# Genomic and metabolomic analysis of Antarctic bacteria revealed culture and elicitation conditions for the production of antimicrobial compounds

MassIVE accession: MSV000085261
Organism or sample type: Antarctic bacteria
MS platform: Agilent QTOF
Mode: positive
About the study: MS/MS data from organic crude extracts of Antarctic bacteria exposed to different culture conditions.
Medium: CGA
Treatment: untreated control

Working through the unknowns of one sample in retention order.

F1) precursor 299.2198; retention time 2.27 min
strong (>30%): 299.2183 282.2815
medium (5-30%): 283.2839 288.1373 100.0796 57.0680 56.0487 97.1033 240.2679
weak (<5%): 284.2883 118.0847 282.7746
Tentative composition C17H31O4+. Another ion of the same compound would help confirm this.

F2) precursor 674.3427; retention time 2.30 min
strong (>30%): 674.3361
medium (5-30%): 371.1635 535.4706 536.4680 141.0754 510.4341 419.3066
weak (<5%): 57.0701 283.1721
Small ions: 141.0754 C5H9N4O+, 57.0701 C4H9+.

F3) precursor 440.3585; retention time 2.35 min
strong (>30%): 89.0600 [C4H9O2+] 57.0698 [C4H9+]
medium (5-30%): 71.0863 [C5H11+] 85.1019 [C6H13+] 73.0647 [C4H9O+] 69.0678 133.0845 [C6H13O3+] 83.0851 [C6H11+]
weak (<5%): 86.1043 74.0641 58.0719
[M+NH4]+ of C22H46O7; a weak lead is CCCCCCCCCCOCCOCCOCCOCCOCCOCCO or something close to it. (p = 0.53).
Structure candidates for C22H46O7 [M+NH4]+, most likely first: CCCCCCCCCCOCCOCCOCCOCCOCCOCCO: 0.53 | CC(C)CCCCCCCOCCOCCOCCOCCOCCOCCO: 0.05 | not listed: 0.42
